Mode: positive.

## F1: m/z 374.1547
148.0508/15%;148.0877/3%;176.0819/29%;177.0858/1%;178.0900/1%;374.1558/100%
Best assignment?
[M+H]+ of C19H22ClN5O; best candidate, uncertain: Trazodone, O=c1n(CCCN2CCN(c3cccc(Cl)c3)CC2)nc2ccccn12. What was isolated is the M+2 isotope of that ion. Retention 33 s.

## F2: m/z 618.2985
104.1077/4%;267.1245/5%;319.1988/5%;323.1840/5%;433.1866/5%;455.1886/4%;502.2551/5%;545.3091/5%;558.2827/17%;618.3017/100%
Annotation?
Precursor loses C2H4O2 to 558.2827. Low-mass fragments fit 104.1077 C5H14NO+. Possible markers: 104.1077 (choline). Retention 90 s.

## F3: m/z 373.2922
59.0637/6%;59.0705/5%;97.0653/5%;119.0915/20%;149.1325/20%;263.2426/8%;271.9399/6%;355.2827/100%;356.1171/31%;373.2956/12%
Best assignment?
Precursor loses H2O to 355.2827. Tentative composition C21H41O5+. A better scan would help confirm this. Retention 94 s.

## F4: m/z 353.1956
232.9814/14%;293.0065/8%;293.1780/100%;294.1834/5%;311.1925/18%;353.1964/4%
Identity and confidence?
Precursor loses C2H4O2 to 293.1780. Candidate ion formulas, none certain: C20H25N4O2+ (score 0.12, explains 45%). Retention 102 s.

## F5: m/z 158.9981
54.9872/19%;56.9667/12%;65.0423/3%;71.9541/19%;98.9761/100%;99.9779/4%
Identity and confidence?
Reads as inorganic or metal-containing ion. Retention 247 s.

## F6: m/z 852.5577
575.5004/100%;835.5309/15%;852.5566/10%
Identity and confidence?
Ion formula C43H83NO13P+; adduct and structure open. A better scan would help confirm this. Retention 315 s.

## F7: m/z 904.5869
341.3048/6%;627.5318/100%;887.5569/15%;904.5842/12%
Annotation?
Tentative composition C47H87NO13P+. Another ion of the same compound would help confirm this. Retention 353 s.

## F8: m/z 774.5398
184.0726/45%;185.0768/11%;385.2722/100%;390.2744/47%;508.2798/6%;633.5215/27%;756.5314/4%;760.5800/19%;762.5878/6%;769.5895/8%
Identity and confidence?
Ion formula C45H77NO7P+; adduct and structure open. Likely class: Glycerophospholipids. A better scan would help confirm this. Retention 406 s.

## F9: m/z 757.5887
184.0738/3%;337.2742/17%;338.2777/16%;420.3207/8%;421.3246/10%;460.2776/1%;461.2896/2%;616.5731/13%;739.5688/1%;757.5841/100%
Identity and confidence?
Precursor loses C2H8NO4P to 616.5731. Tentative composition C43H83NO7P+. What was isolated is the M+1 isotope of that ion. Retention 477 s.

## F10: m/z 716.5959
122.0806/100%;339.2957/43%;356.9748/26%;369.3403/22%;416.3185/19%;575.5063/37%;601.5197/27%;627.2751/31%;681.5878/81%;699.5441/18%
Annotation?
Low-mass fragments fit 122.0806 C4H12NO3+. Retention 488 s.

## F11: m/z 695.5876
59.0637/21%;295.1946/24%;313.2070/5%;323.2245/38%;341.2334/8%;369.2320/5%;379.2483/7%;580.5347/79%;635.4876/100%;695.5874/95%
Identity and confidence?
Tentative composition C41H79N2O6+. Another ion of the same compound would help confirm this. Retention 510 s.

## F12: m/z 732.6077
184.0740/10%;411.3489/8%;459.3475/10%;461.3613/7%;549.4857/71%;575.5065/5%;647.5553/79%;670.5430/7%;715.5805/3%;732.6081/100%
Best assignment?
Candidate ion formulas, none certain: C40H82N3O8+ (score 0.18, explains 86%). Retention 542 s.

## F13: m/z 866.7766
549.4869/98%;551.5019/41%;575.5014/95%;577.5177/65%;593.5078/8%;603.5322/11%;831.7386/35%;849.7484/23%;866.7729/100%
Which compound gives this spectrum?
Unknown. Retention 562 s.

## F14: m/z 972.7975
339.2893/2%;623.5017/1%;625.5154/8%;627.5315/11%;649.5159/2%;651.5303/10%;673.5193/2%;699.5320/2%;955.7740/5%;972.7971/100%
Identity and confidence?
Precursor loses NH3 to 955.7740. Tentative composition C61H107NNaO6+. Another ion of the same compound would help confirm this. Retention 619 s.

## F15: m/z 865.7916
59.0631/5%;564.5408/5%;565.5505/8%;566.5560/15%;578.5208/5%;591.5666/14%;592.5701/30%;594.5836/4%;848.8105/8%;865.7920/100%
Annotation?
Tentative composition C53H105N2O6+. Another ion of the same compound would help confirm this. Retention 676 s.

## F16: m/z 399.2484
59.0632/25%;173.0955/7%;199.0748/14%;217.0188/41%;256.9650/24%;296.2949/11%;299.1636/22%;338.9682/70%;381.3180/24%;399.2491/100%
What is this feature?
Fragments: 299.1636 C12H28O6P+, 173.0955 C12H13O+. Tentative composition C18H40O7P+. Retention 771 s.

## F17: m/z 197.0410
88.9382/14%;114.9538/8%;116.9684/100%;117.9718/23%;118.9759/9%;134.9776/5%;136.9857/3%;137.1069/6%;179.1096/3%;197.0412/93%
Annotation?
Reads as inorganic or metal-containing ion. Retention 1037 s.

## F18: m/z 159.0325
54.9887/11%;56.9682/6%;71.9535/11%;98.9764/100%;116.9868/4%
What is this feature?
Reads as inorganic or metal-containing ion. Retention 1166 s.

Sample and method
Organism or sample type: Homo sapiens
This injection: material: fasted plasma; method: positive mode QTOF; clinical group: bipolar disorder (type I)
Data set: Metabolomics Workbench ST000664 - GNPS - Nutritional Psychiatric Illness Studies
